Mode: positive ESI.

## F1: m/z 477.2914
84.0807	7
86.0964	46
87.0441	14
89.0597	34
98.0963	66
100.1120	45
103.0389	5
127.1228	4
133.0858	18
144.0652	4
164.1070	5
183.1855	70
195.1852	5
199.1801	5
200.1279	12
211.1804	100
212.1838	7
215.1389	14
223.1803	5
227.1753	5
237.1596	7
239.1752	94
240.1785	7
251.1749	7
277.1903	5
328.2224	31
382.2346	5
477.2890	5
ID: Formula candidates: C21H41N4O8+, score 0.16. Small ions: 103.0389 C4H7O3+, 100.1120 C6H14N+, 98.0963 C6H12N+, 89.0597 C4H9O2+, 87.0441 C4H7O2+, 86.0964 C5H12N+, 84.0807 C5H10N+. Commonly read as 89.0597 (polyethylene glycol unit), 86.0964 (leucine or isoleucine immonium), though other structures fit. RT 150 s.

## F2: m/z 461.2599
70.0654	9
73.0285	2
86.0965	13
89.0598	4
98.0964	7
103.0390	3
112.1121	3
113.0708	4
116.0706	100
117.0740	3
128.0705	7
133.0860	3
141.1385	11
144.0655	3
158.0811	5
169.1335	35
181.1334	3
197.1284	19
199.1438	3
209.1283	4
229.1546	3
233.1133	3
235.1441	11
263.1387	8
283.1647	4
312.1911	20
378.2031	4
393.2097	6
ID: Likely formula C20H36N4O8 ([M+H]+, ion C20H37N4O8+). This scan alone may not settle the call. RT 138 s.
Peak assignments: 70.0654 = C4H8N+; 86.0965 = C5H12N+; 89.0598 = C4H9O2+; 98.0964 = C6H12N+; 113.0708 = C5H9N2O+; 116.0706 = C5H10NO2+; 128.0705 = C6H10NO2+; 141.1385 = C8H17N2+; 158.0811 = C7H12NO3+; 169.1335 = C9H17N2O+; 197.1284 = C10H17N2O2+; 235.1441 = C13H19N2O2+; 283.1647 = C14H23N2O4+; 312.1911 = C15H26N3O4+

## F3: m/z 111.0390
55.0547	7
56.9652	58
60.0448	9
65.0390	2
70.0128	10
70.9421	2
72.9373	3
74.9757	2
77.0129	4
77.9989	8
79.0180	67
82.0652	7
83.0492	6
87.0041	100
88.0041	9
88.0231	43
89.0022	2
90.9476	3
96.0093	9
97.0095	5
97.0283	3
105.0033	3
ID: Small ions: 60.0448 C2H6NO+. RT 141 s.

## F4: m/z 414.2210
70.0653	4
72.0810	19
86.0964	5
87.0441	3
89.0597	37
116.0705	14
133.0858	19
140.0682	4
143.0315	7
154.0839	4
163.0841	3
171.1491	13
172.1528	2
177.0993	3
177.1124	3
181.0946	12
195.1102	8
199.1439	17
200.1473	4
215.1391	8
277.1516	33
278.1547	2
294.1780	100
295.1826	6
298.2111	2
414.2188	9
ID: Small ions: 171.1491 C9H19N2O+, 116.0705 C5H10NO2+, 89.0597 C4H9O2+, 72.0810 C4H10N+. Commonly read as 89.0597 (polyethylene glycol unit), though other structures fit. RT 159 s.

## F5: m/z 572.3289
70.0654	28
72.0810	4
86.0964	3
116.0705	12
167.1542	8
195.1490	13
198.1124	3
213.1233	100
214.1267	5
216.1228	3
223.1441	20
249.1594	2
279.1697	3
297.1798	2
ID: Formula candidates: C26H46N5O9+, score 0.30. Small ions: 167.1542 C10H19N2+, 116.0705 C5H10NO2+, 70.0654 C4H8N+. Commonly read as 70.0654 (proline immonium), though other structures fit. RT 151 s.

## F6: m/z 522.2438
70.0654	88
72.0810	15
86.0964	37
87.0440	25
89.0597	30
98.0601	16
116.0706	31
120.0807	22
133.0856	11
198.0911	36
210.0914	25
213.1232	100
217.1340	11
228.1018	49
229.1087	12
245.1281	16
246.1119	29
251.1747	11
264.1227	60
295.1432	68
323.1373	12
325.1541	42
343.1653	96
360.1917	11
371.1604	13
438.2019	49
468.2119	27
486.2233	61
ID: Likely formula C25H35N3O9 ([M+H]+, ion C25H36N3O9+). RT 159 s.
Peak assignments: 70.0654 = C4H8N+; 72.0810 = C4H10N+; 86.0964 = C5H12N+; 87.0440 = C4H7O2+; 89.0597 = C4H9O2+; 98.0601 = C5H8NO+; 116.0706 = C5H10NO2+; 120.0807 = C8H10N+; 198.0911 = C13H12NO+; 210.0914 = C14H12NO+; 213.1232 = C10H17N2O3+; 217.1340 = C13H17N2O+; 228.1018 = C14H14NO2+; 229.1087 = C14H15NO2+•; 245.1281 = C14H17N2O2+; 246.1119 = C14H16NO3+; 251.1747 = C14H23N2O2+; 264.1227 = C14H18NO4+; 295.1432 = C18H19N2O2+; 323.1373 = C16H21NO6+•; 325.1541 = C19H21N2O3+; 343.1653 = C19H23N2O4+; 360.1917 = C19H26N3O4+; 371.1604 = C20H23N2O5+; 438.2019 = C24H28N3O5+ (loss of CH8O4); 468.2119 = C25H30N3O6+ (loss of 3 H2O); 486.2233 = C25H32N3O7+ (loss of 2 H2O)
Structure candidates for C25H35N3O9 [M+H]+, most likely first: O=C(CNC(Cc1ccccc1)C(=O)N1CCCC1C(=O)N1CCCC1C(=O)O)C(O)C(O)C(O)CO (in silico), p=0.14; O=C(O)C1CCCN1C(=O)C1CCCN1C(=O)C(Cc1ccccc1)NCC1(O)OC(CO)C(O)C1O (in silico), p=0.04; not listed, p=0.82

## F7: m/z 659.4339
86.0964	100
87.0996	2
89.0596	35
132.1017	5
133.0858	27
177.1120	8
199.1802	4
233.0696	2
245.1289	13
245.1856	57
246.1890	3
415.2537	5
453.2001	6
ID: Small ions: 132.1017 C6H14NO2+, 89.0596 C4H9O2+, 86.0964 C5H12N+. Commonly read as 89.0596 (polyethylene glycol unit), 86.0964 (leucine or isoleucine immonium), though other structures fit. RT 153 s.

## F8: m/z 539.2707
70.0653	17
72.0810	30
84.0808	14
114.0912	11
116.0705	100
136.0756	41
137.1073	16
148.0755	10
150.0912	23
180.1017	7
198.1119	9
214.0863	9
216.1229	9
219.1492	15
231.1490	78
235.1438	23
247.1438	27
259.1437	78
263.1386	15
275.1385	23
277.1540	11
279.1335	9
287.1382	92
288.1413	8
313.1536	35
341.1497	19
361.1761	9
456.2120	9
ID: Formula candidates: C25H39N4O9+, score 0.15. Small ions: 150.0912 C9H12NO+, 137.1073 C8H13N2+, 136.0756 C8H10NO+, 116.0705 C5H10NO2+, 114.0912 C6H12NO+, 84.0808 C5H10N+, 72.0810 C4H10N+, 70.0653 C4H8N+. Commonly read as 136.0756 (tyrosine immonium), 70.0653 (proline immonium), though other structures fit. RT 151 s.

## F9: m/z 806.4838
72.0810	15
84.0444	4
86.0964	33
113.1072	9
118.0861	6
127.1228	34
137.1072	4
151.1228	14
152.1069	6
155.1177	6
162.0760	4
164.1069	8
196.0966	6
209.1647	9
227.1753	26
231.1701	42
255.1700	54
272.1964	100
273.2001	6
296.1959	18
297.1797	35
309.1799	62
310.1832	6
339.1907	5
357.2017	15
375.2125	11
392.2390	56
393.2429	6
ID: Small ions: 164.1069 C10H14NO+, 155.1177 C8H15N2O+, 152.1069 C9H14NO+, 151.1228 C9H15N2+, 127.1228 C7H15N2+, 118.0861 C5H12NO2+, 113.1072 C6H13N2+, 86.0964 C5H12N+, 72.0810 C4H10N+. Commonly read as 86.0964 (leucine or isoleucine immonium), though other structures fit. RT 155 s.

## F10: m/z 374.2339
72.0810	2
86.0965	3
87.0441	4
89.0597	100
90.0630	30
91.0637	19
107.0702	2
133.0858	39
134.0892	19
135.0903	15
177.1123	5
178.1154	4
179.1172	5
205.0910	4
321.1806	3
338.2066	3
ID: Small ions: 89.0597 C4H9O2+. Commonly read as 89.0597 (polyethylene glycol unit), though other structures fit. RT 143 s.

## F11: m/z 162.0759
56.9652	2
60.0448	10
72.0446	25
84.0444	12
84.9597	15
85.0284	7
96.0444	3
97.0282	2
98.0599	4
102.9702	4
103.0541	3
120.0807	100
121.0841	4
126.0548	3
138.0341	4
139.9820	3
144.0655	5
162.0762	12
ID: Composition C6H12NO4+; not identified further. Some main peaks are unassigned, so the spectrum may be mixed. RT 152 s.

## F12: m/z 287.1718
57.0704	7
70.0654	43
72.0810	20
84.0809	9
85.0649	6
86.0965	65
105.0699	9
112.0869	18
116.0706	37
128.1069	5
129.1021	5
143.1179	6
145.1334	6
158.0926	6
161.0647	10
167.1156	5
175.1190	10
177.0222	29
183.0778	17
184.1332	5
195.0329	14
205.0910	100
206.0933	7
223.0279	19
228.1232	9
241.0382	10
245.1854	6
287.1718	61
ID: Best ion formula, uncertain: C12H23N4O4+. This scan alone may not settle the call. RT 137 s.
Peak assignments: 57.0704 = C4H9+; 70.0654 = C4H8N+; 72.0810 = C4H10N+; 84.0809 = C5H10N+; 85.0649 = C5H9O+; 86.0965 = C5H12N+; 105.0699 = C8H9+; 112.0869 = C5H10N3+; 116.0706 = C5H10NO2+; 128.1069 = C7H14NO+; 129.1021 = C6H13N2O+; 143.1179 = C7H15N2O+; 145.1334 = C7H17N2O+; 158.0926 = C6H12N3O2+; 175.1190 = C6H15N4O2+; 184.1332 = C10H18NO2+; 228.1232 = C11H18NO4+ (loss of CH5N3); 287.1718 = precursor

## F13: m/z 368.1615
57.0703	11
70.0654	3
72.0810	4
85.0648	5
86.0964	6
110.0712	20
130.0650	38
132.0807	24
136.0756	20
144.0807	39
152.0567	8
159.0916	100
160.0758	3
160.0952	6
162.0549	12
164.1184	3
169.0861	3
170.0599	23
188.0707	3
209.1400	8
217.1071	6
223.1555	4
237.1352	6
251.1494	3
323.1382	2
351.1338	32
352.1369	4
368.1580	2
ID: Tentatively Tryptophyltyrosine, NC(Cc1c[nH]c2ccccc12)C(=O)NC(Cc1ccc(O)cc1)C(=O)O or a related isomer (C20H21N3O4, [M+H]+). RT 155 s.
Peak assignments: 57.0703 = C4H9+; 85.0648 = C5H9O+; 86.0964 = C5H12N+; 110.0712 = C5H8N3+; 130.0650 = C9H8N+; 132.0807 = C9H10N+; 136.0756 = C8H10NO+; 144.0807 = C10H10N+; 159.0916 = C10H11N2+; 162.0549 = C9H8NO2+; 170.0599 = C11H8NO+; 351.1338 = C20H19N2O4+ (loss of NH3); 368.1580 = precursor
Structure candidates for C20H21N3O4 [M+H]+, most likely first: Tryptophyltyrosine, NC(Cc1c[nH]c2ccccc12)C(=O)NC(Cc1ccc(O)cc1)C(=O)O, p=0.70; YW dipeptide, NC(Cc1ccc(O)cc1)C(=O)NC(Cc1c[nH]c2ccccc12)C(=O)O, p=0.04; not listed, p=0.26

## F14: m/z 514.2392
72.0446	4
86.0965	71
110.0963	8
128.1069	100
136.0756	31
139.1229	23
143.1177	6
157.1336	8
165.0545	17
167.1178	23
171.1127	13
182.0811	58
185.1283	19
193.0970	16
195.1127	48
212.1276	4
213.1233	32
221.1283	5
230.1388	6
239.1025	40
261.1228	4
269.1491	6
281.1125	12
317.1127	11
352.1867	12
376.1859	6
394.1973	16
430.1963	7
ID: Likely formula C23H35N3O10 ([M+H]+, ion C23H36N3O10+). RT 146 s.
Peak assignments: 72.0446 = C3H6NO+; 86.0965 = C5H12N+; 110.0963 = C7H12N+; 128.1069 = C7H14NO+; 136.0756 = C8H10NO+; 139.1229 = C8H15N2+; 143.1177 = C7H15N2O+; 157.1336 = C8H17N2O+; 165.0545 = C9H9O3+; 167.1178 = C9H15N2O+; 171.1127 = C8H15N2O2+; 182.0811 = C9H12NO3+; 185.1283 = C9H17N2O2+; 193.0970 = C10H13N2O2+; 195.1127 = C10H15N2O2+; 213.1233 = C10H17N2O3+; 221.1283 = C12H17N2O2+; 230.1388 = C11H20NO4+; 239.1025 = C11H15N2O4+; 269.1491 = C13H21N2O4+; 281.1125 = C13H17N2O5+; 352.1867 = C17H26N3O5+; 376.1859 = C19H26N3O5+; 394.1973 = C19H28N3O6+; 430.1963 = C22H28N3O6+ (loss of CH8O4)

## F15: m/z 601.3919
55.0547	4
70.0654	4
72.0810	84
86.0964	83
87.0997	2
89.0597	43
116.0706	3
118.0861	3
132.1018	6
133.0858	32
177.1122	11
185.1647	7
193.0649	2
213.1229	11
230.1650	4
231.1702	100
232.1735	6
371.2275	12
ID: Small ions: 132.1018 C6H14NO2+, 89.0597 C4H9O2+, 86.0964 C5H12N+, 72.0810 C4H10N+. Commonly read as 89.0597 (polyethylene glycol unit), 86.0964 (leucine or isoleucine immonium), though other structures fit. RT 144 s.

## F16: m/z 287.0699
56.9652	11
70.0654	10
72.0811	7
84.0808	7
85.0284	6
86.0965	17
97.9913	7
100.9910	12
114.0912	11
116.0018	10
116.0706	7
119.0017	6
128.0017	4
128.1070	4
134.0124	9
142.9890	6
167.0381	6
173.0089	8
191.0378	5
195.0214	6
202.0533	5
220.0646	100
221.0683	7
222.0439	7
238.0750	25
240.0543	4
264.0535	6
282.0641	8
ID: Small ions: 116.0706 C5H10NO2+, 114.0912 C6H12NO+, 86.0965 C5H12N+, 85.0284 C4H5O2+, 84.0808 C5H10N+, 72.0811 C4H10N+, 70.0654 C4H8N+. Commonly read as 86.0965 (leucine or isoleucine immonium), though other structures fit. RT 153 s.

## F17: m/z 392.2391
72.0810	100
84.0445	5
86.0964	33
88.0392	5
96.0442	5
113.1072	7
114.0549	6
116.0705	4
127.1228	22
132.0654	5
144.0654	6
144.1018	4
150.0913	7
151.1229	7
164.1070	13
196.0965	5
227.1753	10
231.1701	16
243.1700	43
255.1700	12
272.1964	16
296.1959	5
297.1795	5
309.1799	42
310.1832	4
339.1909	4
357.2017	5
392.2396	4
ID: Formula candidates: C17H34N3O7+, score 0.24. Small ions: 164.1070 C10H14NO+, 151.1229 C9H15N2+, 150.0913 C9H12NO+, 144.0654 C6H10NO3+, 127.1228 C7H15N2+, 114.0549 C5H8NO2+, 113.1072 C6H13N2+, 96.0442 C5H6NO+, 86.0964 C5H12N+, 84.0445 C4H6NO+, 72.0810 C4H10N+. Commonly read as 86.0964 (leucine or isoleucine immonium), though other structures fit. RT 148 s.

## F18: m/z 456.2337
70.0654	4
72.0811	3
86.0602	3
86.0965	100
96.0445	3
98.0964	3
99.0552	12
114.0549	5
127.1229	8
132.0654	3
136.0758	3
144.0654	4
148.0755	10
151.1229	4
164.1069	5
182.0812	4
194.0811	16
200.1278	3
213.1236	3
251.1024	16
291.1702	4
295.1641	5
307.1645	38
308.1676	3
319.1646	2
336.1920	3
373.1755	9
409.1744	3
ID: Formula candidates: C21H34N3O8+, score 0.59. If right, neutral C21H33N3O8, [M+H]+. Assuming C21H34N3O8+: main product ions: 373.1755 C20H25N2O5+, 307.1645 C16H23N2O4+, 295.1641 C15H23N2O4+, 251.1024 C12H15N2O4+, 194.0811 C10H12NO3+, 182.0812 C9H12NO3+, 164.1069 C10H14NO+, 148.0755 C9H10NO+, 127.1229 C7H15N2+, 114.0549 C5H8NO2+, 99.0552 C4H7N2O+, 86.0965 C5H12N+. RT 138 s.

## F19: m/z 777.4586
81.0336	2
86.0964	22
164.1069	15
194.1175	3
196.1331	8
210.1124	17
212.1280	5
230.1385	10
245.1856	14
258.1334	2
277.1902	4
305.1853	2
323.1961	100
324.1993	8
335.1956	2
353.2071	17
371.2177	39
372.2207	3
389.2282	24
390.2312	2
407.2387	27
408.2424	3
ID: Small ions: 164.1069 C10H14NO+, 86.0964 C5H12N+. Commonly read as 86.0964 (leucine or isoleucine immonium), though other structures fit. RT 142 s.

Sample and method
Organism or sample type: Homo sapiens
MS platform: Q Exactive
Study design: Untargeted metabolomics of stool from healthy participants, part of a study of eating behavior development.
Method: C18 RP-UHPLC, Q Exactive, positive mode
Extract: ethanol-water (9:1)
Clinical group: healthy
Material: stool
Project: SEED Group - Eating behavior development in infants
